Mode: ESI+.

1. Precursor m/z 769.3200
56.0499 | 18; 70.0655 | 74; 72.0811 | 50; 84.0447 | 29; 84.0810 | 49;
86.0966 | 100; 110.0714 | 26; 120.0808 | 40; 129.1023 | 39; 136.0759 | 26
Low-mass fragments fit 136.0759 C8H10NO+, 129.1023 C6H13N2O+, 120.0808 C8H10N+, 110.0714 C5H8N3+, 86.0966 C5H12N+, 84.0810 C5H10N+, 84.0447 C4H6NO+, 72.0811 C4H10N+, 70.0655 C4H8N+, 56.0499 C3H6N+. Commonly read as 136.0759 (tyrosine immonium), 120.0808 (phenylalanine immonium), 110.0714 (histidine immonium), though other structures fit. RT = 5.5 min

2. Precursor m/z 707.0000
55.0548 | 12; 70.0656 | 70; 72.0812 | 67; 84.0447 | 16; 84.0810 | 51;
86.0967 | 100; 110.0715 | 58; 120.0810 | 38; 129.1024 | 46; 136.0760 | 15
Low-mass fragments fit 136.0760 C8H10NO+, 129.1024 C6H13N2O+, 120.0810 C8H10N+, 110.0715 C5H8N3+, 86.0967 C5H12N+, 84.0810 C5H10N+, 84.0447 C4H6NO+, 72.0812 C4H10N+, 70.0656 C4H8N+, 55.0548 C4H7+. Commonly read as 136.0760 (tyrosine immonium), 120.0810 (phenylalanine immonium), 110.0715 (histidine immonium), though other structures fit. RT = 4.6 min

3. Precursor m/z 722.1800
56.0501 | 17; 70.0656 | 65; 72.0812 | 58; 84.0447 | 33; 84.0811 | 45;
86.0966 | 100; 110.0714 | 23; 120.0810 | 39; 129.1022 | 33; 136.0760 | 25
Low-mass fragments fit 136.0760 C8H10NO+, 129.1022 C6H13N2O+, 120.0810 C8H10N+, 110.0714 C5H8N3+, 86.0966 C5H12N+, 84.0811 C5H10N+, 84.0447 C4H6NO+, 72.0812 C4H10N+, 70.0656 C4H8N+, 56.0501 C3H6N+. Commonly read as 136.0760 (tyrosine immonium), 120.0810 (phenylalanine immonium), 110.0714 (histidine immonium), though other structures fit. RT = 5.1 min

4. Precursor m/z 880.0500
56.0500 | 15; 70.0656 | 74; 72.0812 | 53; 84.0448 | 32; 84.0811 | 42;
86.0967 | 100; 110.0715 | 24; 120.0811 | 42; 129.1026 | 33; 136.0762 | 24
Low-mass fragments fit 136.0762 C8H10NO+, 129.1026 C6H13N2O+, 120.0811 C8H10N+, 110.0715 C5H8N3+, 86.0967 C5H12N+, 84.0811 C5H10N+, 84.0448 C4H6NO+, 72.0812 C4H10N+, 70.0656 C4H8N+, 56.0500 C3H6N+. Commonly read as 136.0762 (tyrosine immonium), 120.0811 (phenylalanine immonium), 110.0715 (histidine immonium), though other structures fit. RT = 5.7 min

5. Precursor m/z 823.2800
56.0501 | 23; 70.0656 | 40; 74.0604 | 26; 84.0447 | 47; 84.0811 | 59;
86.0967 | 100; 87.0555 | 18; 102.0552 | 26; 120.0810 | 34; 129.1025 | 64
Low-mass fragments fit 129.1025 C6H13N2O+, 120.0810 C8H10N+, 102.0552 C4H8NO2+, 87.0555 C3H7N2O+, 86.0967 C5H12N+, 84.0811 C5H10N+, 84.0447 C4H6NO+, 74.0604 C3H8NO+, 70.0656 C4H8N+, 56.0501 C3H6N+. Commonly read as 120.0810 (phenylalanine immonium), 86.0967 (leucine or isoleucine immonium), 84.0811 (lysine or pipecolate immonium), though other structures fit. RT = 4.2 min

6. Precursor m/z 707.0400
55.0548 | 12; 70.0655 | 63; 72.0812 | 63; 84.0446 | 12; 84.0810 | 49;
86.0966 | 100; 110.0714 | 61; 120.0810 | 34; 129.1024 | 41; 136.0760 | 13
Low-mass fragments fit 136.0760 C8H10NO+, 129.1024 C6H13N2O+, 120.0810 C8H10N+, 110.0714 C5H8N3+, 86.0966 C5H12N+, 84.0810 C5H10N+, 84.0446 C4H6NO+, 72.0812 C4H10N+, 70.0655 C4H8N+, 55.0548 C4H7+. Commonly read as 120.0810 (phenylalanine immonium), 110.0714 (histidine immonium), 86.0966 (leucine or isoleucine immonium), though other structures fit. RT = 4.5 min

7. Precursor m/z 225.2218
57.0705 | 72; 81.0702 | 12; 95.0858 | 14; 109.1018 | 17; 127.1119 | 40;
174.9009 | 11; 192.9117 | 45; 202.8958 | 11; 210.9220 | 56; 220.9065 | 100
The ion is C15H29O+. This scan alone may not settle the call. Much of the strong signal is not assigned to this ion. RT = 6.4 min

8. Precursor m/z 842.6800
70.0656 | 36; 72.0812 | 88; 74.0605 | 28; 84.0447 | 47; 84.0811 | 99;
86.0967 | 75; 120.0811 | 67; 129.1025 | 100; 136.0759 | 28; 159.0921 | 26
Low-mass fragments fit 159.0921 C10H11N2+, 136.0759 C8H10NO+, 129.1025 C6H13N2O+, 120.0811 C8H10N+, 86.0967 C5H12N+, 84.0811 C5H10N+, 84.0447 C4H6NO+, 74.0605 C3H8NO+, 72.0812 C4H10N+, 70.0656 C4H8N+. Commonly read as 159.0921 (tryptophan immonium), 136.0759 (tyrosine immonium), 120.0811 (phenylalanine immonium), though other structures fit. RT = 3.9 min

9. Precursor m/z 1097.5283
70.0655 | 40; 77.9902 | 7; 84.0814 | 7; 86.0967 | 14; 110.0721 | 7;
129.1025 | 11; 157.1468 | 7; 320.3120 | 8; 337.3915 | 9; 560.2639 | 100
Low-mass fragments fit 129.1025 C6H13N2O+, 86.0967 C5H12N+, 84.0814 C5H10N+, 70.0655 C4H8N+. Commonly read as 70.0655 (proline immonium), though other structures fit. RT = 3.7 min

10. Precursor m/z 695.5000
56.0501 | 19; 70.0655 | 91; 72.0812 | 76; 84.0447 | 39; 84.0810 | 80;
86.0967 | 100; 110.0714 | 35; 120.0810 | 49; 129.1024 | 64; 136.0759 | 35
Formula candidates: C42H67N2O6+, score 0.23. Low-mass fragments fit 136.0759 C8H10NO+, 129.1024 C6H13N2O+, 120.0810 C8H10N+, 110.0714 C5H8N3+, 86.0967 C5H12N+, 84.0810 C5H10N+, 84.0447 C4H6NO+, 72.0812 C4H10N+, 70.0655 C4H8N+, 56.0501 C3H6N+. Commonly read as 136.0759 (tyrosine immonium), 120.0810 (phenylalanine immonium), 110.0714 (histidine immonium), though other structures fit. RT = 4.4 min

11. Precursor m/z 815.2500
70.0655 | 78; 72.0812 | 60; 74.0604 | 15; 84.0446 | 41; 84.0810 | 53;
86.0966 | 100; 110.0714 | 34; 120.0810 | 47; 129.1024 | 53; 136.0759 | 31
Low-mass fragments fit 136.0759 C8H10NO+, 129.1024 C6H13N2O+, 120.0810 C8H10N+, 110.0714 C5H8N3+, 86.0966 C5H12N+, 84.0810 C5H10N+, 84.0446 C4H6NO+, 74.0604 C3H8NO+, 72.0812 C4H10N+, 70.0655 C4H8N+. Commonly read as 136.0759 (tyrosine immonium), 120.0810 (phenylalanine immonium), 110.0714 (histidine immonium), though other structures fit. RT = 5.0 min

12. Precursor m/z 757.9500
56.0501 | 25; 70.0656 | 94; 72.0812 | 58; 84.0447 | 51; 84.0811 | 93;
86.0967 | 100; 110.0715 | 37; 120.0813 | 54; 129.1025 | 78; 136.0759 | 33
Low-mass fragments fit 136.0759 C8H10NO+, 129.1025 C6H13N2O+, 120.0813 C8H10N+, 110.0715 C5H8N3+, 86.0967 C5H12N+, 84.0811 C5H10N+, 84.0447 C4H6NO+, 72.0812 C4H10N+, 70.0656 C4H8N+, 56.0501 C3H6N+. Commonly read as 136.0759 (tyrosine immonium), 120.0813 (phenylalanine immonium), 110.0715 (histidine immonium), though other structures fit. RT = 4.0 min

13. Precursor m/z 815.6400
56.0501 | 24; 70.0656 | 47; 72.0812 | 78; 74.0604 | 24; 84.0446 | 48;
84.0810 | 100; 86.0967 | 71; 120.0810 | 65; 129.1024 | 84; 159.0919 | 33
Low-mass fragments fit 159.0919 C10H11N2+, 129.1024 C6H13N2O+, 120.0810 C8H10N+, 86.0967 C5H12N+, 84.0810 C5H10N+, 84.0446 C4H6NO+, 74.0604 C3H8NO+, 72.0812 C4H10N+, 70.0656 C4H8N+, 56.0501 C3H6N+. Commonly read as 159.0919 (tryptophan immonium), 120.0810 (phenylalanine immonium), 86.0967 (leucine or isoleucine immonium), though other structures fit. RT = 4.0 min

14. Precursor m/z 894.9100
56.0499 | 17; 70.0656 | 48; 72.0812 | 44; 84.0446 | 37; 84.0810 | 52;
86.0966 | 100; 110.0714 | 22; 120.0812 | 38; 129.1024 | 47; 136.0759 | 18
Low-mass fragments fit 136.0759 C8H10NO+, 129.1024 C6H13N2O+, 120.0812 C8H10N+, 110.0714 C5H8N3+, 86.0966 C5H12N+, 84.0810 C5H10N+, 84.0446 C4H6NO+, 72.0812 C4H10N+, 70.0656 C4H8N+, 56.0499 C3H6N+. Commonly read as 136.0759 (tyrosine immonium), 120.0812 (phenylalanine immonium), 110.0714 (histidine immonium), though other structures fit. RT = 6.0 min

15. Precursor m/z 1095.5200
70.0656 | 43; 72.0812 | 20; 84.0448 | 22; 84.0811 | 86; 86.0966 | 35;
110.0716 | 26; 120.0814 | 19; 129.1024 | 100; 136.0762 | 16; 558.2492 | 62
Low-mass fragments fit 136.0762 C8H10NO+, 129.1024 C6H13N2O+, 120.0814 C8H10N+, 110.0716 C5H8N3+, 86.0966 C5H12N+, 84.0811 C5H10N+, 84.0448 C4H6NO+, 72.0812 C4H10N+, 70.0656 C4H8N+. Commonly read as 136.0762 (tyrosine immonium), 120.0814 (phenylalanine immonium), 110.0716 (histidine immonium), though other structures fit. RT = 3.9 min

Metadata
Organism: Mus musculus
MS platform: Q Exactive
Preparation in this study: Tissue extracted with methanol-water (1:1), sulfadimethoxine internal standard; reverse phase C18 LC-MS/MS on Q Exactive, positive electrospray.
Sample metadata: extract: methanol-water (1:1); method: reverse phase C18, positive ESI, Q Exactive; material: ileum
Dataset: ABX 3D Mouse Plates 1-16
Keywords: 3DMouse
